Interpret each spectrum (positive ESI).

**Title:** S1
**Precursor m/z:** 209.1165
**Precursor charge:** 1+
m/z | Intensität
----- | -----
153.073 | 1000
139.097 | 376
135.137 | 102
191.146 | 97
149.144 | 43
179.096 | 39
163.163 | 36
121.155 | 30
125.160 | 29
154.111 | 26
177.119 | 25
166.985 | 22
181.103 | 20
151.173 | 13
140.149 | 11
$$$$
The ion is C12H17O3+. This scan alone may not settle the call. Much of the strong signal is not assigned to this ion. Observed at 699 s.

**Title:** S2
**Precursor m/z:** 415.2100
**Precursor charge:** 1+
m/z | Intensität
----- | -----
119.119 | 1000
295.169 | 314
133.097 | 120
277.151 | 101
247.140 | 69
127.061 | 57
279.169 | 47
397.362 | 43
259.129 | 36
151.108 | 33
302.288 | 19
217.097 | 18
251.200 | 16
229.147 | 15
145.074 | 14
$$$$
Best ion formula, uncertain: C24H31O6+. This scan alone may not settle the call. Much of the strong signal is not assigned to this ion. Observed at 690 s.

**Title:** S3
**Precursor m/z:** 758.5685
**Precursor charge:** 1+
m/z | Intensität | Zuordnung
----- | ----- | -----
496.423 | 1000 | 
502.398 | 728 | C28H57NO4P+
478.413 | 337 | 
497.406 | 320 | 
575.582 | 230 | C39H75O2+
503.414 | 222 | C32H55O4+
520.409 | 180 | C28H59NO5P+
479.417 | 113 | 
576.595 | 94 | 
521.364 | 55 | C27H54O7P+
504.415 | 46 | 
498.388 | 42 | C25H57NO6P+
698.694 | 34 | 
699.601 | 32 | 
574.555 | 28 | 
728.666 | 25 | 
577.580 | 20 | 
741.539 | 20 | 
522.307 | 18 | 
422.478 | 18 | 
700.497 | 17 | 
443.481 | 16 | 
$$$$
Best ion formula, uncertain: C42H81NO8P+. This scan alone may not settle the call. Observed at 697 s.

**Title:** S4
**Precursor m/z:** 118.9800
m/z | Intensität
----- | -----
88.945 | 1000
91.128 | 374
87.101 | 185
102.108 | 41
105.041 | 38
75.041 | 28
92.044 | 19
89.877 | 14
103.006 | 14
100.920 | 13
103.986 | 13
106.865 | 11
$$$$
Reads as inorganic or metal-containing ion. This scan alone may not settle the call. Observed at 699 s.

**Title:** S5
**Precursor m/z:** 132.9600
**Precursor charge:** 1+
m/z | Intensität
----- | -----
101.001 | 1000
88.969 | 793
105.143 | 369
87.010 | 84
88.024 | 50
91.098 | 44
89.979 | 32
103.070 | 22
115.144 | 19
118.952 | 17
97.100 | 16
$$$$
Reads as inorganic or metal-containing ion. This scan alone may not settle the call. Observed at 682 s.

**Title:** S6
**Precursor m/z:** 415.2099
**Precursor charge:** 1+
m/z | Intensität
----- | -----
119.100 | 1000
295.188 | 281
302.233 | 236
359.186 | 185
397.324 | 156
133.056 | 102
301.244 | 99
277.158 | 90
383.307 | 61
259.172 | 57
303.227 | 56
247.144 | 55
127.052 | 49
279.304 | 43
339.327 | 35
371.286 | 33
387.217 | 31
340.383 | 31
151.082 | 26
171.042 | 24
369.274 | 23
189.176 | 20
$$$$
Best ion formula, uncertain: C24H31O6+. This scan alone may not settle the call. Much of the strong signal is not assigned to this ion. Observed at 694 s.

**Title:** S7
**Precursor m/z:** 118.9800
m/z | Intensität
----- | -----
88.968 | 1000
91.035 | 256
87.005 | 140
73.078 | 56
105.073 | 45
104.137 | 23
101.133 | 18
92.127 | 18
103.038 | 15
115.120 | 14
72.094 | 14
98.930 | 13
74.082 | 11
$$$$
Reads as inorganic or metal-containing ion. This scan alone may not settle the call. Observed at 685 s.

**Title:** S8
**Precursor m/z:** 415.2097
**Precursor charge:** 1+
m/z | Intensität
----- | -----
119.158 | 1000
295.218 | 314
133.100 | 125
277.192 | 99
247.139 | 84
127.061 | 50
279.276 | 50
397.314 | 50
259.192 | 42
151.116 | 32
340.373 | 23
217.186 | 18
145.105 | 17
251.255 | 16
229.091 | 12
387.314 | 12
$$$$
Best ion formula, uncertain: C24H31O6+. This scan alone may not settle the call. Much of the strong signal is not assigned to this ion. Observed at 688 s.

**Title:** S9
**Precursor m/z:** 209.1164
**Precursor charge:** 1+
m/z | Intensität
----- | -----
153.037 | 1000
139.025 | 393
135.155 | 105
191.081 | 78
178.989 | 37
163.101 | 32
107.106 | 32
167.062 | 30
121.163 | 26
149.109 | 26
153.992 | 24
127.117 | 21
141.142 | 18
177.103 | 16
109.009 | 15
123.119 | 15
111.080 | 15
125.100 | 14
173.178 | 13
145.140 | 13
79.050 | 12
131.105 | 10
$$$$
The ion is C12H17O3+. This scan alone may not settle the call. Much of the strong signal is not assigned to this ion. Observed at 696 s.

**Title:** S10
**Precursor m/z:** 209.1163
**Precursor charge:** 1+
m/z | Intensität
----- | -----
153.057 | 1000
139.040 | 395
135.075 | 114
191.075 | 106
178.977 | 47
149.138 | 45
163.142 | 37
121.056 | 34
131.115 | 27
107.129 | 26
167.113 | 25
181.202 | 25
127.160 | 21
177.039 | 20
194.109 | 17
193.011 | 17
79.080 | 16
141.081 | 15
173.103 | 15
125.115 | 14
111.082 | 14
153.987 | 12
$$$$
Best ion formula, uncertain: C12H17O3+. This scan alone may not settle the call. Much of the strong signal is not assigned to this ion. Observed at 694 s.

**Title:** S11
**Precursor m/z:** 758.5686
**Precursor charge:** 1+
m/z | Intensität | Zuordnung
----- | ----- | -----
496.354 | 1000 | C28H51NO4P+
502.366 | 626 | C27H53NO5P+
478.388 | 362 | C29H52NO4+
497.345 | 299 | 
575.536 | 242 | 
503.354 | 215 | 
520.340 | 189 | C26H51NO7P+
479.398 | 103 | 
576.507 | 93 | C33H71NO4P+
521.337 | 72 | 
498.285 | 50 | 
698.606 | 48 | 
504.406 | 42 | C31H54NO4+
574.662 | 35 | 
699.573 | 32 | 
422.377 | 25 | 
583.359 | 22 | 
577.501 | 20 | 
741.344 | 20 | 
719.812 | 18 | 
522.382 | 17 | 
728.473 | 17 | 
$$$$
Best ion formula, uncertain: C42H81NO8P+. This scan alone may not settle the call. Observed at 698 s.

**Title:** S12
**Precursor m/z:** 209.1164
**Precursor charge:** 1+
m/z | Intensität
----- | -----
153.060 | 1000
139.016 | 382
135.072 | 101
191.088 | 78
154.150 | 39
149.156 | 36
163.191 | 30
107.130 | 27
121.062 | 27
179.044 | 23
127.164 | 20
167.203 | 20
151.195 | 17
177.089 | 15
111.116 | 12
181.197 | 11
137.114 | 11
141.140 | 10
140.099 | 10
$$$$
Best ion formula, uncertain: C12H17O3+. This scan alone may not settle the call. Much of the strong signal is not assigned to this ion. Observed at 698 s.

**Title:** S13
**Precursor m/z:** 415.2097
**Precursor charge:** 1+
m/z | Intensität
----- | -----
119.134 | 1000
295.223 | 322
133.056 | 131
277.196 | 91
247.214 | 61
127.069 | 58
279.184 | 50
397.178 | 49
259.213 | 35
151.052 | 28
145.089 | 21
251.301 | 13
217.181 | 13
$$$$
Best ion formula, uncertain: C24H31O6+. This scan alone may not settle the call. Much of the strong signal is not assigned to this ion. Observed at 689 s.

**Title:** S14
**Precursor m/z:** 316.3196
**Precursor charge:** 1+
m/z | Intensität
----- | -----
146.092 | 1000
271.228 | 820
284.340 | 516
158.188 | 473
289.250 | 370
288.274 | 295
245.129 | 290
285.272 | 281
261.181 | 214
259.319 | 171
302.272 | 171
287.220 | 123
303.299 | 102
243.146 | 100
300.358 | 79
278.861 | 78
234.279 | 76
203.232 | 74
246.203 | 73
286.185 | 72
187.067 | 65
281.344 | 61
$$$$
Best ion formula, uncertain: C19H42NO2+. This scan alone may not settle the call. Much of the strong signal is not assigned to this ion. Observed at 682 s.

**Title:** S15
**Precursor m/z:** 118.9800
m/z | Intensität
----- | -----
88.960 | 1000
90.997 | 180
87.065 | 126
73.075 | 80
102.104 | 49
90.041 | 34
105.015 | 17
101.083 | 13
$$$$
Reads as inorganic or metal-containing ion. This scan alone may not settle the call. Observed at 682 s.

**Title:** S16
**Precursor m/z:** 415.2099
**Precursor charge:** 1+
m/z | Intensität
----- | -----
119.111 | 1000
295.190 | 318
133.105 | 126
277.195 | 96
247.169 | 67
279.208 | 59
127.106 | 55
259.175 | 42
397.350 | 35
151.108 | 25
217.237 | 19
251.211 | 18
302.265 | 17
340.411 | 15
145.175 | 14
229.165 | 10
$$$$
Best ion formula, uncertain: C24H31O6+. This scan alone may not settle the call. Much of the strong signal is not assigned to this ion. Observed at 691 s.

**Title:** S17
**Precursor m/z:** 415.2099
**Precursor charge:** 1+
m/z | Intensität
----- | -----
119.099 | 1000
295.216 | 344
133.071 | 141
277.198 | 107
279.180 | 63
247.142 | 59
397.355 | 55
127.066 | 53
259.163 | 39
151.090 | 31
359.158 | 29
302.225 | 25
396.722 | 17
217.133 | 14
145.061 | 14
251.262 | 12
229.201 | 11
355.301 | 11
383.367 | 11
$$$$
Best ion formula, uncertain: C24H31O6+. This scan alone may not settle the call. Much of the strong signal is not assigned to this ion. Observed at 692 s.

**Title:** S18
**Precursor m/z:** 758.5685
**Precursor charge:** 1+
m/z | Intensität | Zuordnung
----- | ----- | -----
496.352 | 1000 | 
502.351 | 681 | C23H53NO8P+
478.358 | 373 | 
497.343 | 308 | 
575.516 | 234 | 
503.328 | 212 | 
520.312 | 189 | 
576.570 | 113 | C38H74NO2+
479.353 | 112 | 
521.299 | 70 | 
504.268 | 52 | C24H43NO8P+
498.329 | 50 | 
699.582 | 46 | 
574.549 | 39 | 
698.561 | 34 | 
422.363 | 24 | 
443.316 | 20 | 
700.691 | 18 | 
577.561 | 17 | 
480.463 | 17 | 
661.547 | 16 | 
419.362 | 15 | 
$$$$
Best ion formula, uncertain: C42H81NO8P+. This scan alone may not settle the call. Observed at 700 s.

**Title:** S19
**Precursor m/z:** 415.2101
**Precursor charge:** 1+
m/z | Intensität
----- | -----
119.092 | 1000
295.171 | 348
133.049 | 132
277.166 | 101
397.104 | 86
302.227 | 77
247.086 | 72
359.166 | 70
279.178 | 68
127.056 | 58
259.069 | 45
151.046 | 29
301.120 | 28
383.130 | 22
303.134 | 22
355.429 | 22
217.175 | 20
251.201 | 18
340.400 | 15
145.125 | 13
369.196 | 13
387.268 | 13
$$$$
Best ion formula, uncertain: C24H31O6+. This scan alone may not settle the call. Observed at 693 s.

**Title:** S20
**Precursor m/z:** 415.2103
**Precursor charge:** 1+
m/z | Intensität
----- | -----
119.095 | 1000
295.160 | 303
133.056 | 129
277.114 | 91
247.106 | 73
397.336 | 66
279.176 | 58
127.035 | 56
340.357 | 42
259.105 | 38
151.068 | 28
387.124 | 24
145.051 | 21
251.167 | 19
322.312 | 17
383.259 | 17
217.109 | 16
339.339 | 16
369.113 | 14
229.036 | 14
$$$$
Best ion formula, uncertain: C22H32NaO6+. This scan alone may not settle the call. Much of the strong signal is not assigned to this ion. Observed at 686 s.

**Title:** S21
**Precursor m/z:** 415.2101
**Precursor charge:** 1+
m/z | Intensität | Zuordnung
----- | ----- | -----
119.107 | 1000 | C6H15O2+
295.148 | 315 | C23H19+
133.069 | 120 | 
277.130 | 94 | 
247.121 | 68 | 
397.281 | 65 | 
127.044 | 52 | 
279.171 | 45 | 
259.126 | 44 | 
340.361 | 33 | 
151.090 | 25 | 
145.061 | 20 | 
251.286 | 17 | 
217.108 | 14 | 
387.221 | 14 | 
383.302 | 12 | 
229.093 | 11 | 
117.152 | 10 | 
$$$$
Best ion formula, uncertain: C24H31O6+. This scan alone may not settle the call. Observed at 687 s.

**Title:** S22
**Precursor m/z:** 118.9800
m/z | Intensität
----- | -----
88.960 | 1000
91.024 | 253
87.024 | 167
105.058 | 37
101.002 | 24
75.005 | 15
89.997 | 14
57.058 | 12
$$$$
Reads as inorganic or metal-containing ion. This scan alone may not settle the call. Observed at 683 s.

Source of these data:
MS platform: LTQ Orbitrap Velos (Thermo Scientific)
This injection: run type: pooled QC
Data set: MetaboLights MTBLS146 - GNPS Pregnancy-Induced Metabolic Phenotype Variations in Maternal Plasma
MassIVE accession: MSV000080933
